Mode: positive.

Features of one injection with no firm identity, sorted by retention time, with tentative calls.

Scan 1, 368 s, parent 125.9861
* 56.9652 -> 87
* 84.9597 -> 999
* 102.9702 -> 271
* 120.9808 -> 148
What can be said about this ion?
Probably not a sample metabolite as such: calcium adduct ion, CaC3H4NO2+.

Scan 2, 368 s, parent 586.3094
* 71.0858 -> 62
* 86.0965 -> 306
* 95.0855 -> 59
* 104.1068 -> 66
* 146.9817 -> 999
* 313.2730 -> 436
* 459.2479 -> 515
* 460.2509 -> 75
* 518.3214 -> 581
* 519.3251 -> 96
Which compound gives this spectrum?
Small ions: 104.1068 C5H14NO+, 95.0855 C7H11+, 86.0965 C5H12N+, 71.0858 C5H11+. Commonly read as 86.0965 (leucine or isoleucine immonium), though other structures fit. No formula scored well. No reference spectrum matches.

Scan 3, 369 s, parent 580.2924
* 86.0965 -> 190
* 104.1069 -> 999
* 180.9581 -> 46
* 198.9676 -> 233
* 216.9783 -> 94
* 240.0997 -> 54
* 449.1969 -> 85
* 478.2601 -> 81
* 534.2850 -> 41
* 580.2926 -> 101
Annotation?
Small ions: 104.1069 C5H14NO+, 86.0965 C5H12N+. Commonly read as 104.1069 (choline), though other structures fit. No formula scored well. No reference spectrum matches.

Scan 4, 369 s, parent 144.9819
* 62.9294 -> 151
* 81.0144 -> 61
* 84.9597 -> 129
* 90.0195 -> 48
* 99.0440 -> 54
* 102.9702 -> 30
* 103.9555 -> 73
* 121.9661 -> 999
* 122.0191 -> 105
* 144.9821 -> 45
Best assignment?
Likely inorganic or metal-containing ion.

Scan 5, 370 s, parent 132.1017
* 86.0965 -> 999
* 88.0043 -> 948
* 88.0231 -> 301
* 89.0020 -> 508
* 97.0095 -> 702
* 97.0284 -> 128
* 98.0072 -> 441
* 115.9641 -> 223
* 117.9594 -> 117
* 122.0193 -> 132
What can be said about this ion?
[M+H]+ of C6H13NO2; a weak lead is Leucine, CC(C)CC(N)C(=O)O or something close to it. Some main peaks are unassigned, so the spectrum may be mixed.

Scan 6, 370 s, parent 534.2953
* 64.9778 -> 118
* 86.0965 -> 326 <C5H12N+>
* 104.1069 -> 999 <C5H14NO+>
* 162.9557 -> 587 <C2H5KO4P+>
* 194.9354 -> 110
* 262.9221 -> 576
* 307.9557 -> 73
* 330.9090 -> 86
* 475.2194 -> 351
* 475.2804 -> 769
What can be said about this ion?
A weak lead: LPC 16:0, C24H50NO7P, [M+K]+.

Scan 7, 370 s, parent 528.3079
* 62.0604 -> 330 <C2H8NO+>
* 67.0547 -> 157 <C5H7+>
* 81.0702 -> 179 <C6H9+>
* 86.0963 -> 263 <C5H12N+>
* 95.0854 -> 143 <C7H11+>
* 104.1069 -> 999 <C5H14NO+>
* 131.0851 -> 75 <C10H11+>
* 146.9823 -> 75
* 387.2885 -> 465 <C25H39O3+ (C2H8NO4P lost)>
* 469.2700 -> 692 <C25H42O6P+ (C2H5NO lost)>
Which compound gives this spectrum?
A weak lead: LPE 22:5, C27H46NO7P, [M+H]+.

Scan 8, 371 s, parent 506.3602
* 60.0812 -> 33
* 86.0964 -> 111 <C5H12N+>
* 104.1069 -> 999 <C5H14NO+>
* 105.1102 -> 21
* 124.9999 -> 61 <C2H6O4P+>
* 184.0733 -> 134 <C5H15NO4P+>
* 506.3610 -> 125 <C26H53NO6P+ (precursor)>
Annotation?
Likely the lipid LPC O-18:2 (C26H52NO6P, [M+H]+).

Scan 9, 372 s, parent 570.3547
* 60.0812 -> 71 <C3H10N+>
* 86.0964 -> 235 <C5H12N+>
* 104.1069 -> 819 <C5H14NO+>
* 105.1103 -> 27
* 124.9998 -> 88 <C2H6O4P+>
* 146.9815 -> 20
* 184.0733 -> 999 <C5H15NO4P+>
* 185.0765 -> 33
* 552.3441 -> 39
* 570.3556 -> 71 <C30H53NO7P+ (precursor)>
Which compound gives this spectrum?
Composition C30H53NO7P+; not identified further. Class: Glycerophospholipids.

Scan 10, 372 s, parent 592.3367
* 86.0965 -> 170 <C5H12N+>
* 104.1069 -> 999 <C5H14NO+>
* 105.1106 -> 28
* 146.9817 -> 177 <C2H5NaO4P+>
* 533.2633 -> 261 <C27H43NaO7P+ (C3H9N lost)>
* 534.2683 -> 38
* 592.3353 -> 40 <C30H52NNaO7P+ (precursor)>
Identity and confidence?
A weak lead: LPC 22:5, C30H52NO7P, [M+Na]+.

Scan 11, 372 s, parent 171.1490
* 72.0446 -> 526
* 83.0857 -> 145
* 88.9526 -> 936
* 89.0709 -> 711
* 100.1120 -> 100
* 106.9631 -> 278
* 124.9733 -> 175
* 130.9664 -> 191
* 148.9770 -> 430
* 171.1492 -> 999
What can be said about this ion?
Likely formula C9H18N2O ([M+H]+, ion C9H19N2O+).

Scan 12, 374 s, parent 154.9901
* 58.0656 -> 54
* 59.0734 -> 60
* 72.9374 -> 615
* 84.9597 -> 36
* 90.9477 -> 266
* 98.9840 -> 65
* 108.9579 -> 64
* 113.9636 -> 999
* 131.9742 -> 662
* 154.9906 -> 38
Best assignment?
Likely inorganic or metal-containing ion.

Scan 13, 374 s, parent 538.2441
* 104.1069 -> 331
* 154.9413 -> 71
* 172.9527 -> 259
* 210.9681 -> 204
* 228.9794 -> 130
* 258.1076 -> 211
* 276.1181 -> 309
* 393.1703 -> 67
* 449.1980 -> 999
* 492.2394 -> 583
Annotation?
Mass differences fit CH2O2 to 492.2394. Small ions: 104.1069 C5H14NO+. Commonly read as 104.1069 (choline), though other structures fit. No formula scored well. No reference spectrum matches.

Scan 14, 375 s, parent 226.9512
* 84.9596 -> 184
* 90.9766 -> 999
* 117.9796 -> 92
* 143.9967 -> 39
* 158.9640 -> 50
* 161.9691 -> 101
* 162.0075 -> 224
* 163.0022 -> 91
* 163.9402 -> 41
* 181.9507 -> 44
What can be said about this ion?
Likely inorganic or metal-containing ion.

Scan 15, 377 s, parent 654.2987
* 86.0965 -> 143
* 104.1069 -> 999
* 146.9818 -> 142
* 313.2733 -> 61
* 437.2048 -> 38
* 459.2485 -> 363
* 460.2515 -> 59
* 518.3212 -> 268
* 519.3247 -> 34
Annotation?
Small ions: 104.1069 C5H14NO+, 86.0965 C5H12N+. Commonly read as 104.1069 (choline), though other structures fit. No formula scored well. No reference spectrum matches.

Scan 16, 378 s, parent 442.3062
* 90.0549 -> 275 <C3H8NO2+>
* 114.0662 -> 41 <C4H8N3O+>
* 132.0767 -> 999 <C4H10N3O2+>
* 442.3063 -> 227 <C26H40N3O3+ (precursor)>
Annotation?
Ion formula probably C26H40N3O3+. Class: Carboxylic acids and derivatives.

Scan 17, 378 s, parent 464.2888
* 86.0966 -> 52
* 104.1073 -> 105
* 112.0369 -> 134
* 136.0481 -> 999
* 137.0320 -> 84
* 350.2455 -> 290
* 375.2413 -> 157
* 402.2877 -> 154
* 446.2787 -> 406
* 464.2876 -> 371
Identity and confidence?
Mass differences fit H2O to 446.2787. Small ions: 104.1073 C5H14NO+, 86.0966 C5H12N+. No formula scored well. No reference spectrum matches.

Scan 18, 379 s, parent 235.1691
* 57.0703 -> 164 <C4H9+ from *C(C)(C)C>
* 123.0440 -> 15 <C7H7O2+ (C8H16 lost)>
* 170.9573 -> 6
* 179.1066 -> 240 <C11H15O2+ from *c1cc(C=O)cc(C(C)(C)C)c1O>
* 180.1097 -> 15
* 235.1693 -> 999 <C15H23O2+ (precursor)>
Which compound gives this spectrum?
Likely 3,5-Ditert-butyl-4-hydroxybenzaldehyde, CC(C)(C)c1cc(C=O)cc(C(C)(C)C)c1O (C15H22O2, [M+H]+).
Structure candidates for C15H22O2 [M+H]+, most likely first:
- 77% 3,5-Ditert-butyl-4-hydroxybenzaldehyde, CC(C)(C)c1cc(C=O)cc(C(C)(C)C)c1O
- 6% 3,5-Di-tert-butylsalicylaldehyde, CC(C)(C)c1cc(C=O)c(O)c(C(C)(C)C)c1
- 17% none of these

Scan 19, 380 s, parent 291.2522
* 57.0703 -> 245 <C4H9+>
* 71.0858 -> 274 <C5H11+>
* 83.0857 -> 22
* 85.1013 -> 277 <C6H13+>
* 89.0597 -> 999
* 107.0703 -> 62 <C4H11O3+ (C12H24O lost)>
* 133.0859 -> 163
* 151.0965 -> 230 <C6H15O4+ (C10H20 lost)>
Identity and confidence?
[M+H]+ of C16H34O4; a weak lead is 2-[2-(2-decoxyethoxy)ethoxy]ethanol, CCCCCCCCCCOCCOCCOCCO or something close to it. Class: Organooxygen compounds.
Structure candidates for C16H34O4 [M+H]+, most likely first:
- 54% 2-[2-(2-decoxyethoxy)ethoxy]ethanol, CCCCCCCCCCOCCOCCOCCO
- 4% 2-[2-(2-decan-2-yloxyethoxy)ethoxy]ethanol, CCCCCCCCC(C)OCCOCCOCCO
- 42% none of these

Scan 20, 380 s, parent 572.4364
* 57.0703 -> 176 <C4H9+>
* 71.0858 -> 237 <C5H11+>
* 73.0650 -> 76 <C4H9O+>
* 85.1013 -> 258 <C6H13+>
* 87.0441 -> 72 <C4H7O2+>
* 89.0597 -> 999 <C4H9O2+>
* 117.0910 -> 82 <C6H13O2+>
* 133.0859 -> 486 <C6H13O3+>
* 177.1120 -> 137 <C8H17O4+>
* 229.2161 -> 58 <C14H29O2+>
What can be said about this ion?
[M+NH4]+ of C28H58O10; a weak lead is CCCCCCCCCCOCCOCCOCCOCCOCCOCCOCCOCCOCCO or something close to it. Class: Organooxygen compounds.
Structure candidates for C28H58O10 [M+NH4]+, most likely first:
- 54% CCCCCCCCCCOCCOCCOCCOCCOCCOCCOCCOCCOCCO
- 4% CC(C)CCCCCCCOCCOCCOCCOCCOCCOCCOCCOCCOCCO
- 42% none of these

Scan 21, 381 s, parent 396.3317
* 57.0703 -> 205 <C4H9+>
* 71.0858 -> 244 <C5H11+>
* 73.0650 -> 49 <C4H9O+>
* 85.1012 -> 256 <C6H13+>
* 89.0597 -> 999 <C4H9O2+>
* 133.0859 -> 449 <C6H13O3+>
* 177.1121 -> 88 <C8H17O4+>
* 229.2163 -> 56
* 239.1487 -> 133 <C10H23O6+ (C10H23N lost)>
* 379.3056 -> 213 <C20H43O6+ (NH3 lost)>
Identity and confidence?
[M+NH4]+ of C20H42O6; a weak lead is 2-[2-[2-[2-(2-decoxyethoxy)ethoxy]ethoxy]ethoxy]ethanol, CCCCCCCCCCOCCOCCOCCOCCOCCO or something close to it. Class: Organooxygen compounds.
Structure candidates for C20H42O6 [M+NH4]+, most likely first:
- 53% 2-[2-[2-[2-(2-decoxyethoxy)ethoxy]ethoxy]ethoxy]ethanol, CCCCCCCCCCOCCOCCOCCOCCOCCO
- 6% CCCCC(C)CCCCOCCOCCOCCOCCOCCO
- 5% CCCCCCC(C)CCOCCOCCOCCOCCOCCO
- 4% CC(C)CCCCCCCOCCOCCOCCOCCOCCO
- 4% CCCCCC(C)CCCOCCOCCOCCOCCOCCO
- 28% none of these

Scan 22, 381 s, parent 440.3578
* 57.0703 -> 204 <C4H9+>
* 71.0858 -> 244 <C5H11+>
* 73.0650 -> 50 <C4H9O+>
* 85.1013 -> 255 <C6H13+>
* 89.0597 -> 999 <C4H9O2+>
* 133.0859 -> 471 <C6H13O3+>
* 177.1122 -> 131 <C8H17O4+>
* 229.2163 -> 74 <C14H29O2+>
* 283.1746 -> 93 <C12H27O7+ (C10H23N lost)>
* 423.3317 -> 143 <C22H47O7+ (NH3 lost)>
Annotation?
[M+NH4]+ of C22H46O7; a weak lead is CCCCCCCCCCOCCOCCOCCOCCOCCOCCO or something close to it. Class: Organooxygen compounds.
Structure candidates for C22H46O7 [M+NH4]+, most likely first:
- 64% CCCCCCCCCCOCCOCCOCCOCCOCCOCCO
- 6% CC(C)CCCCCCCOCCOCCOCCOCCOCCOCCO
- 30% none of these

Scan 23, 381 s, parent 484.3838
* 57.0703 -> 191 <C4H9+>
* 71.0858 -> 240 <C5H11+>
* 73.0650 -> 68 <C4H9O+>
* 85.1013 -> 260 <C6H13+>
* 89.0597 -> 999 <C4H9O2+>
* 133.0859 -> 506 <C6H13O3+>
* 177.1121 -> 147 <C8H17O4+>
* 229.2163 -> 76 <C14H29O2+>
* 327.2016 -> 59 <C14H31O8+ (C10H23N lost)>
* 467.3578 -> 98 <C24H51O8+ (NH3 lost)>
What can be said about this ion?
[M+NH4]+ of C24H50O8; a weak lead is CCCCCCCCCCOCCOCCOCCOCCOCCOCCOCCO or something close to it. Class: Organooxygen compounds.
Structure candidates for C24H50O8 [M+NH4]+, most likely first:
- 68% CCCCCCCCCCOCCOCCOCCOCCOCCOCCOCCO
- 32% none of these

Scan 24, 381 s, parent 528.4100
* 57.0703 -> 175 <C4H9+>
* 71.0858 -> 231 <C5H11+>
* 73.0650 -> 60 <C4H9O+>
* 85.1012 -> 246 <C6H13+>
* 89.0597 -> 999 <C4H9O2+>
* 117.0911 -> 57 <C6H13O2+>
* 133.0858 -> 502 <C6H13O3+>
* 177.1120 -> 146 <C8H17O4+>
* 229.2162 -> 69 <C14H29O2+>
* 511.3846 -> 58 <C26H55O9+ (NH3 lost)>
What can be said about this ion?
Likely CCCCCCCCCCOCCOCCOCCOCCOCCOCCOCCOCCO or a close isomer (C26H54O9, [M+NH4]+). Class: Organooxygen compounds.
Structure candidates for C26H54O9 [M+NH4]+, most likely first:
- 71% CCCCCCCCCCOCCOCCOCCOCCOCCOCCOCCOCCO
- 29% none of these

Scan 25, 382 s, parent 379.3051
* 57.0703 -> 290 <C4H9+>
* 71.0859 -> 272 <C5H11+>
* 85.1012 -> 250 <C6H13+>
* 89.0597 -> 999 <C4H9O2+>
* 90.9765 -> 101
* 133.0859 -> 435 <C6H13O3+>
* 319.1938 -> 196
* 320.1974 -> 152
* 337.2054 -> 435
* 338.2079 -> 372
What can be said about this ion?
[M+H]+ of C20H42O6; a weak lead is 2-[2-[2-[2-(2-decoxyethoxy)ethoxy]ethoxy]ethoxy]ethanol, CCCCCCCCCCOCCOCCOCCOCCOCCO or something close to it. Class: Organooxygen compounds.
Structure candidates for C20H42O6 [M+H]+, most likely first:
- 61% 2-[2-[2-[2-(2-decoxyethoxy)ethoxy]ethoxy]ethoxy]ethanol, CCCCCCCCCCOCCOCCOCCOCCOCCO
- 4% CCCCCC(C)CCCOCCOCCOCCOCCOCCO
- 4% CCCCCCC(C)CCOCCOCCOCCOCCOCCO
- 31% none of these

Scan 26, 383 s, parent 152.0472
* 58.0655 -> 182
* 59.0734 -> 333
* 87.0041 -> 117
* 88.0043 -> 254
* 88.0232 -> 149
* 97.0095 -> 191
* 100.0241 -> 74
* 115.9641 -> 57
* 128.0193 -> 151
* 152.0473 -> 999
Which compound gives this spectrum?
Small ions: 58.0655 C3H8N+. No formula scored well. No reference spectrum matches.

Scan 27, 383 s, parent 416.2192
* 81.0699 -> 82 <C6H9+>
* 82.9452 -> 118
* 83.0492 -> 247 <C5H7O+>
* 135.1176 -> 73 <C10H15+>
* 146.0269 -> 81
* 287.0669 -> 248 <C14H16KO4+ (C8H19N lost)>
* 322.3686 -> 73
* 343.1305 -> 999 <C18H24KO4+ (C4H11N lost)>
* 386.1465 -> 74
* 399.1932 -> 319 <C22H32KO4+ (NH3 lost)>
What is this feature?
Ion formula probably C22H35KNO4+. Another ion of the same compound would help confirm this.

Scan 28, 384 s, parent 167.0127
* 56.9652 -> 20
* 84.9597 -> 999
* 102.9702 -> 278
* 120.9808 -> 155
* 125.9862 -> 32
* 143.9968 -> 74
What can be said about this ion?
Likely inorganic or metal-containing ion.

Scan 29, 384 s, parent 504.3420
* 86.0965 -> 243 <C5H12N+>
* 104.1069 -> 999 <C5H14NO+>
* 105.1103 -> 25
* 146.9817 -> 103 <C2H5NaO4P+>
* 445.2688 -> 747 <C21H43NaO6P+ (C3H9N lost)>
* 446.2721 -> 113
* 504.3420 -> 191 <C24H52NNaO6P+ (precursor)>
What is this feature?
A weak lead: LPC O-16:0, C24H52NO6P, [M+Na]+.

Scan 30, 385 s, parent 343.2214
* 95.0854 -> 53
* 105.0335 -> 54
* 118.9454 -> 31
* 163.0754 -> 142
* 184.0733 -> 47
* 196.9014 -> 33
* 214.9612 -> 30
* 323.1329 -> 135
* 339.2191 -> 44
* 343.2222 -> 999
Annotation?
Small ions: 95.0854 C7H11+. No formula scored well. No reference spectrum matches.

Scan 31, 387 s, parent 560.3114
* 86.0964 -> 165 <C5H12N+>
* 90.9766 -> 62
* 104.1069 -> 999 <C5H14NO+>
* 220.9343 -> 70
* 288.9218 -> 66
* 501.2373 -> 173 <C23H43KO7P+ (C3H9N lost)>
* 560.3135 -> 67 <C26H52KNO7P+ (precursor)>
What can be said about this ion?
Likely the lipid LPC 18:1 (C26H52NO7P, [M+K]+).

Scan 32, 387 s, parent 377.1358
* 83.0492 -> 595 <C5H7O+>
* 90.9765 -> 20
* 119.0491 -> 999 <C8H7O+>
* 120.0525 -> 39
* 219.1017 -> 728 <C13H15O3+ (C8H7NaO2 lost)>
* 220.1049 -> 63
* 337.2047 -> 168
* 355.2149 -> 48
* 377.1355 -> 420 <C21H22NaO5+ (precursor)>
What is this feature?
Ion formula probably C21H22NaO5+. Class: Benzene and substituted derivatives.

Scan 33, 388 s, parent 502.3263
* 86.0965 -> 197 <C5H12N+>
* 90.9766 -> 73
* 104.1069 -> 999 <C5H14NO+>
* 146.9810 -> 65 <C2H5NaO4P+>
* 443.2533 -> 615 <C21H41NaO6P+ (C3H9N lost)>
* 443.3131 -> 21
* 444.2563 -> 23
* 502.3277 -> 169 <C24H50NNaO6P+ (precursor)>
What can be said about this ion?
Likely formula C24H50NO6P ([M+Na]+, ion C24H50NNaO6P+). Class: Glycerophospholipids.

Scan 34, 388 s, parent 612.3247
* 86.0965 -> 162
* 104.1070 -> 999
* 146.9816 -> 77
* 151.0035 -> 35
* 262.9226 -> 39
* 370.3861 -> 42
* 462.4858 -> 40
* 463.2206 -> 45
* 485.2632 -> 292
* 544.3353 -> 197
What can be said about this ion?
Small ions: 104.1070 C5H14NO+, 86.0965 C5H12N+. Commonly read as 104.1070 (choline), 86.0965 (leucine or isoleucine immonium), though other structures fit. No formula scored well. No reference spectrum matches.
